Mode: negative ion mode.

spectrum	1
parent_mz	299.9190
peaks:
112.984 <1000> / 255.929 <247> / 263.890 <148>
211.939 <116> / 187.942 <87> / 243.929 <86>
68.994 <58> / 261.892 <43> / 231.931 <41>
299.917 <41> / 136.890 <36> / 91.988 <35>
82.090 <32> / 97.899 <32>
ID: Reads as inorganic or metal-containing ion. Estimated probability 0.80. Observed at 30.6 min. Energy setting: 21.5.

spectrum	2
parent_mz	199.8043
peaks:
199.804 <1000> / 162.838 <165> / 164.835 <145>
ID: Reads as inorganic or metal-containing ion. This scan alone may not settle the call. Estimated probability 0.78. Observed at 30.7 min. Energy setting: 21.5.

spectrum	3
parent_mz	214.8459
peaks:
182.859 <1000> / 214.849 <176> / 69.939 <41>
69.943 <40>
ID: Reads as inorganic or metal-containing ion. This scan alone may not settle the call. Estimated probability 0.78. The spectrum may be mixed. Observed at 30.7 min. Energy setting: 21.5.

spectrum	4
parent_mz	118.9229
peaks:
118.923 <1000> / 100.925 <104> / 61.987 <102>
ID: Reads as inorganic or metal-containing ion. This scan alone may not settle the call. Estimated probability 0.78. The spectrum may be mixed. Observed at 30.7 min. Energy setting: 21.5.

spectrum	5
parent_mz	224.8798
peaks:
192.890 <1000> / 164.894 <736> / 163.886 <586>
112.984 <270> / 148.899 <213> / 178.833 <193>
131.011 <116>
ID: Reads as inorganic or metal-containing ion. Estimated probability 0.80. Observed at 30.7 min. Energy setting: 21.5.

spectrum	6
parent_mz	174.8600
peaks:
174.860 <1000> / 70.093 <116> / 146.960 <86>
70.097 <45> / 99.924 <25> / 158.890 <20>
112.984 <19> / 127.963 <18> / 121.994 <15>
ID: Reads as inorganic or metal-containing ion. This scan alone may not settle the call. Estimated probability 0.78. Observed at 30.7 min. Energy setting: 21.5.

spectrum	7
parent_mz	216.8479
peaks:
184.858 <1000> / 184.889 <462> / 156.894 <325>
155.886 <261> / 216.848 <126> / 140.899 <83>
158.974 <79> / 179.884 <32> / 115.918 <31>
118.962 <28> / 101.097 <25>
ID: Reads as inorganic or metal-containing ion. Estimated probability 0.80. The spectrum may be mixed. Observed at 30.7 min. Energy setting: 21.5.

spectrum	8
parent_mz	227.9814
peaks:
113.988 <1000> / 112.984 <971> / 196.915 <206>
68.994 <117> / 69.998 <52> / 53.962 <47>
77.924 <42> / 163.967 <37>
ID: Reads as inorganic or metal-containing ion. Estimated probability 0.80. Observed at 30.7 min. Energy setting: 21.5.

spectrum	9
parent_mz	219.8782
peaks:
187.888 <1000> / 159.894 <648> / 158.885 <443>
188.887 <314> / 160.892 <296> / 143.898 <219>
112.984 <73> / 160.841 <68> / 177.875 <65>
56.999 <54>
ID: Reads as inorganic or metal-containing ion. Estimated probability 0.80. Observed at 30.6 min. Energy setting: 21.5.

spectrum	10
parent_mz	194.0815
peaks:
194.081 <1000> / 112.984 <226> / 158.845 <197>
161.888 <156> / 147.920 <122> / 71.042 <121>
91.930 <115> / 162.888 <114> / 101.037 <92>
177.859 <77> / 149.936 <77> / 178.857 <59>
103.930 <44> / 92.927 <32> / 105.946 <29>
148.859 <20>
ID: Reads as inorganic or metal-containing ion. This scan alone may not settle the call. Estimated probability 0.78. The spectrum may be mixed. Observed at 30.7 min. Energy setting: 21.5.

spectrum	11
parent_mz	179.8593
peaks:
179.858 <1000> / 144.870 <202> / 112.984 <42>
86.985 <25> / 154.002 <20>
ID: Reads as inorganic or metal-containing ion. Estimated probability 0.80. The spectrum may be mixed. Observed at 30.7 min. Energy setting: 21.5.

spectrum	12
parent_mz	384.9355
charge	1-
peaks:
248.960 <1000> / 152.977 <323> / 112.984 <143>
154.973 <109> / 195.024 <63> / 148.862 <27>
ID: Reads as inorganic or metal-containing ion. Estimated probability 0.80. Observed at 30.7 min. Energy setting: 21.5.

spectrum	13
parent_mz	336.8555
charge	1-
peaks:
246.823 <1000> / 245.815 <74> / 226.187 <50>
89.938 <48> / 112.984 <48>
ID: Reads as inorganic or metal-containing ion. Estimated probability 0.65. Observed at 30.7 min. Energy setting: 21.5.

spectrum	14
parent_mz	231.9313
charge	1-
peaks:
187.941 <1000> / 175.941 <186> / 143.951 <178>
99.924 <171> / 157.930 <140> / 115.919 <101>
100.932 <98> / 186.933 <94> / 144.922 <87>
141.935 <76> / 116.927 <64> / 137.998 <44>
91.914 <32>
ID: Reads as inorganic or metal-containing ion. Estimated probability 0.80. Observed at 30.7 min. Energy setting: 21.5.

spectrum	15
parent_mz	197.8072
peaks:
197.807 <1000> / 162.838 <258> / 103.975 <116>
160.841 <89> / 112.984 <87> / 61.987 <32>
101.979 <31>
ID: Reads as inorganic or metal-containing ion. Estimated probability 0.80. Observed at 30.7 min. Energy setting: 21.5.

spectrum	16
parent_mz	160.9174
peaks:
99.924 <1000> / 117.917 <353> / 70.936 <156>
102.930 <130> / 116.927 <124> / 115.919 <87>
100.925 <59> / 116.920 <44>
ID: Reads as inorganic or metal-containing ion. Estimated probability 0.80. The spectrum may be mixed. Observed at 30.7 min. Energy setting: 21.5.

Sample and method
Species: Solanum lycopersicum
MS platform: Thermo Q Exactive Plus Orbitrap
Sample metadata: treatment: hypoxia (48 h waterlogging); method: C30 reversed phase, negative mode; extract: isopropanol/chloroform/methanol lipid extraction; material: roots; strain: Moneymaker; chromatography: Reversed phase; Thermo Accucore C30 (150 x 2.1mm,2.6um)
Title: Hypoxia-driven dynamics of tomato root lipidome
